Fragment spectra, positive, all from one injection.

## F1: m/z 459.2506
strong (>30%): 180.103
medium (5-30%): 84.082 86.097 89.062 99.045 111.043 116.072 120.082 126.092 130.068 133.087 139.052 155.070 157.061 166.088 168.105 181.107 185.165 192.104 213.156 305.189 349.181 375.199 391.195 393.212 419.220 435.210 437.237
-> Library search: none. Formula candidates: C25H35N2O6+, score 0.10. By mass alone: 120.082 C8H10N+, 116.072 C5H10NO2+, 89.062 C4H9O2+, 86.097 C5H12N+, 84.082 C5H10N+. Often a marker: 89.062 (polyethylene glycol unit); isomers are possible. tR 226 s.

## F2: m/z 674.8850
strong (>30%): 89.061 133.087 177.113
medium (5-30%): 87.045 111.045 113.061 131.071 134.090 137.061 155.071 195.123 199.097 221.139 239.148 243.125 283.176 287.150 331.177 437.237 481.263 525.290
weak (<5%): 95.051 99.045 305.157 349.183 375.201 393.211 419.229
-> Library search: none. Formula: undetermined. By mass alone: 89.061 C4H9O2+, 87.045 C4H7O2+. Often a marker: 89.061 (polyethylene glycol unit); isomers are possible. tR 237 s.

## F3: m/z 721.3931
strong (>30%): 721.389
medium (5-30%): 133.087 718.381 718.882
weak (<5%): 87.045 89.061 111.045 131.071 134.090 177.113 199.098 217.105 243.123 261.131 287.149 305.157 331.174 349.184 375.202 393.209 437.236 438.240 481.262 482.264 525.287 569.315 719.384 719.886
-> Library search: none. Formula: undetermined. By mass alone: 89.061 C4H9O2+, 87.045 C4H7O2+. Often a marker: 89.061 (polyethylene glycol unit); isomers are possible. tR 239 s.

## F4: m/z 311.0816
strong (>30%): 108.046 [C6H6NO+] 156.012 [C6H6NO2S+ (*S(=O)(=O)c1ccc(N)cc1)] 156.077 [C6H10N3O2+ (*Nc1cc(OC)nc(OC)n1)]
medium (5-30%): 92.049 [C6H6N+ (*c1ccc(N)cc1)] 141.053 154.061 [C6H8N3O2+ (*Nc1cc(OC)nc(OC)n1)] 155.069 157.079 173.060 218.022 245.104 [C12H13N4O2+ loss of H2O2S] 311.080 [C12H15N4O4S+ (precursor)]
weak (<5%): 107.051 127.051 230.083
-> [M+H]+ of C12H14N4O4S, probably Sulfadimethoxine, COc1cc(NS(=O)(=O)c2ccc(N)cc2)nc(OC)n1. Likely class: Benzene and substituted derivatives. tR 230 s.
Structure candidates for C12H14N4O4S [M+H]+, most likely first: Sulfadimethoxine, COc1cc(NS(=O)(=O)c2ccc(N)cc2)nc(OC)n1, p=0.78 | sulphamoprine, COc1cc(OC)nc(NS(=O)(=O)c2ccc(N)cc2)n1, p=0.09 | Sulfadoxine, COc1ncnc(NS(=O)(=O)c2ccc(N)cc2)c1OC, p=0.05 | other, p=0.08

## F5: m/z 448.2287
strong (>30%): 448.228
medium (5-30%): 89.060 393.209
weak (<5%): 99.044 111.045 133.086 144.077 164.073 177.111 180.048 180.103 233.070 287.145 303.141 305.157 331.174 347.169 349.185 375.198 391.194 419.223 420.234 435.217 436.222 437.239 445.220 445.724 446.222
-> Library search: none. Formula: undetermined. Neutral losses: CO to 420.234. By mass alone: 89.060 C4H9O2+. Often a marker: 89.060 (polyethylene glycol unit); isomers are possible. tR 222 s.

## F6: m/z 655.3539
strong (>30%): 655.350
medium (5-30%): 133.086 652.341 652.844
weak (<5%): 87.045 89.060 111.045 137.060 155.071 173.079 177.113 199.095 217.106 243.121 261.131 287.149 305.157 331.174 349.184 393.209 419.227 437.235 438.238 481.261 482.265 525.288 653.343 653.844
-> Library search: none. Formula: undetermined. By mass alone: 89.060 C4H9O2+, 87.045 C4H7O2+. Often a marker: 89.060 (polyethylene glycol unit); isomers are possible. tR 232 s.

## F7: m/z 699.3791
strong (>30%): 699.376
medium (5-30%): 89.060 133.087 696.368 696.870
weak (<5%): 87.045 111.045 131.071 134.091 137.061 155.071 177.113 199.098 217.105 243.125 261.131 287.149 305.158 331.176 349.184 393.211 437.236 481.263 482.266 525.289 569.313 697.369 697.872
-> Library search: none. Formula candidates: C32H59O16+, score 0.36. By mass alone: 89.060 C4H9O2+, 87.045 C4H7O2+. Often a marker: 89.060 (polyethylene glycol unit); isomers are possible. tR 238 s.

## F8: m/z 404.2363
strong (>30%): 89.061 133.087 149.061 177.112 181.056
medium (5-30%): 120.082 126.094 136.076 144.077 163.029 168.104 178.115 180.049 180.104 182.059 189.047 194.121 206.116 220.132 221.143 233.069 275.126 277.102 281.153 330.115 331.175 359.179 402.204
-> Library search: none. Formula: undetermined. Neutral losses: C2H7N to 359.179. By mass alone: 126.094 C7H12NO+, 120.082 C8H10N+, 89.061 C4H9O2+. Often a marker: 120.082 (phenylalanine immonium), 89.061 (polyethylene glycol unit); isomers are possible. tR 220 s.

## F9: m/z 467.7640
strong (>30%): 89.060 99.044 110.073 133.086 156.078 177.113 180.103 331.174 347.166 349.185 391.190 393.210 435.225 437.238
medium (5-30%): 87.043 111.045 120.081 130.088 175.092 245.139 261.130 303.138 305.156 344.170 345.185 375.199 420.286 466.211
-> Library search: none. Formula: undetermined. By mass alone: 89.060 C4H9O2+, 87.043 C4H7O2+. Often a marker: 89.060 (polyethylene glycol unit); isomers are possible. tR 226 s.

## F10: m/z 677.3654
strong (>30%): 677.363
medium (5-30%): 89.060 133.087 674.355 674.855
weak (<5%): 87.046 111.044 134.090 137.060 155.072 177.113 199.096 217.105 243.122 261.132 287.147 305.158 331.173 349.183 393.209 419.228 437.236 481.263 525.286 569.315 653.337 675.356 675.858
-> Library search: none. Formula: undetermined. By mass alone: 89.060 C4H9O2+, 87.046 C4H7O2+. Often a marker: 89.060 (polyethylene glycol unit); isomers are possible. tR 234 s.

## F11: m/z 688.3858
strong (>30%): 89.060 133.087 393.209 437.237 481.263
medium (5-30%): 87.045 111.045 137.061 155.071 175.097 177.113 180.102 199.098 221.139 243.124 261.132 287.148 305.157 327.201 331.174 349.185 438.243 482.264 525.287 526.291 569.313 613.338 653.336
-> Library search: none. Formula: undetermined. By mass alone: 89.060 C4H9O2+, 87.045 C4H7O2+. Often a marker: 89.060 (polyethylene glycol unit); isomers are possible. tR 239 s.

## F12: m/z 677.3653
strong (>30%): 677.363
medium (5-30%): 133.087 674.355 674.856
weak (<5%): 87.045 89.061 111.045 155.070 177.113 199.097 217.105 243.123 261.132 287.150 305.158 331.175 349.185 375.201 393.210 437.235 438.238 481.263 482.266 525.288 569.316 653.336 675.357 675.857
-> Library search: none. Formula: undetermined. By mass alone: 89.061 C4H9O2+, 87.045 C4H7O2+. Often a marker: 89.061 (polyethylene glycol unit); isomers are possible. tR 235 s.

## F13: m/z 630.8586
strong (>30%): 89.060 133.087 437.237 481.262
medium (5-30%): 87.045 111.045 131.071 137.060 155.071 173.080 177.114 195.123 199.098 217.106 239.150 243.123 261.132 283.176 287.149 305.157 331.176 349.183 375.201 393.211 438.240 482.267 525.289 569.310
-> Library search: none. Formula: undetermined. By mass alone: 89.060 C4H9O2+, 87.045 C4H7O2+. Often a marker: 89.060 (polyethylene glycol unit); isomers are possible. tR 232 s.

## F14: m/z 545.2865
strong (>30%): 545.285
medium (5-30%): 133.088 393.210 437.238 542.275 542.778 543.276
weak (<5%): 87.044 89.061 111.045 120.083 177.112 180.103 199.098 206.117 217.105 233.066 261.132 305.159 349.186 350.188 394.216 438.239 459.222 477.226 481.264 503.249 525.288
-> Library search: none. Formula: undetermined. Neutral losses: C5H8 to 477.226. By mass alone: 89.061 C4H9O2+, 87.044 C4H7O2+. Often a marker: 89.061 (polyethylene glycol unit); isomers are possible. tR 221 s.

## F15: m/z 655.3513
strong (>30%): 655.350
medium (5-30%): 133.087 [C6H13O3+] 652.342 652.843
weak (<5%): 87.045 [C4H7O2+] 89.061 [C4H9O2+] 111.045 [C6H7O2+] 155.071 [C8H11O3+] 177.113 [C8H17O4+] 199.097 217.105 [C8H18NaO5+] 243.124 261.131 287.148 305.158 331.174 349.183 350.187 393.210 [C16H34NaO9+] 394.213 437.236 [C18H38NaO10+] 438.239 481.262 [C20H42NaO11+] 482.263 525.288 [C22H46NaO12+] 569.316 653.345 653.844
-> Ion formula probably C28H56NaO15+. tR 233 s.
Structure candidates for C28H56O15 [M+Na]+, most likely first: COC(=O)CCOCCOCCOCCOCCOCCOCCOCCOCCOCCOCCOCCOCCO, p=0.45 | CC(=O)OCCOCCOCCOCCOCCOCCOCCOCCOCCOCCOCCOCCOCCO, p=0.04 | other, p=0.51

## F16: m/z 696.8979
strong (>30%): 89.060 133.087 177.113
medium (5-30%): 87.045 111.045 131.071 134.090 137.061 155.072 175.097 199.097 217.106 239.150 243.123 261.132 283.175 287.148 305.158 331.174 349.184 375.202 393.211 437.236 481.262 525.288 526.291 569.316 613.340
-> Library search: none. Formula: undetermined. By mass alone: 89.060 C4H9O2+, 87.045 C4H7O2+. Often a marker: 89.060 (polyethylene glycol unit); isomers are possible. tR 238 s.

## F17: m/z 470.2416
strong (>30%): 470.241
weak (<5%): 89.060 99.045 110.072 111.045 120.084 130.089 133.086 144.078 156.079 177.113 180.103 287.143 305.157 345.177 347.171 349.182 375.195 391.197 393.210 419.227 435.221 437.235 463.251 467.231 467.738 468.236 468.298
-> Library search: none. Formula: undetermined. By mass alone: 130.089 C6H12NO2+, 89.060 C4H9O2+. Often a marker: 89.060 (polyethylene glycol unit); isomers are possible. tR 225 s.

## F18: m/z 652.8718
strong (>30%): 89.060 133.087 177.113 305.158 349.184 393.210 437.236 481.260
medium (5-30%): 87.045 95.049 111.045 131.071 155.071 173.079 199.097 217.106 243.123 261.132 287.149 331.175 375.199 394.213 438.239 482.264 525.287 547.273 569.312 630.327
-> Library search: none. Formula: undetermined. By mass alone: 89.060 C4H9O2+, 87.045 C4H7O2+. Often a marker: 89.060 (polyethylene glycol unit); isomers are possible. tR 233 s.

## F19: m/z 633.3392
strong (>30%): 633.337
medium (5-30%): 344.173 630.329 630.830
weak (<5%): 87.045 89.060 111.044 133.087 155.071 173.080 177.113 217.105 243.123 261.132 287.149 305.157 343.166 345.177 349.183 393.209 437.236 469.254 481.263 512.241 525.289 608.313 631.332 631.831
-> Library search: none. Formula: undetermined. By mass alone: 89.060 C4H9O2+, 87.045 C4H7O2+. Often a marker: 89.060 (polyethylene glycol unit); isomers are possible. tR 230 s.

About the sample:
Source: Homo sapiens
Mass spectrometer: maXis
Study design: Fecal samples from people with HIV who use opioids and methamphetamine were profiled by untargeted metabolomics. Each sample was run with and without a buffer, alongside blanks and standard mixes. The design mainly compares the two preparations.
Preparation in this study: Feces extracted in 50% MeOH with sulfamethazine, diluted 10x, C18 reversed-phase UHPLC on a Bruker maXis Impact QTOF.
Treatment: no buffer
Material: feces
Method: C18 RP-UHPLC, Bruker maXis Impact
Extract: 50% methanol
Clinical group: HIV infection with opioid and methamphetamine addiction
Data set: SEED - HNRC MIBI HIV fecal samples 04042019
Tags: CMI, SEED, HIV, fecal, Human
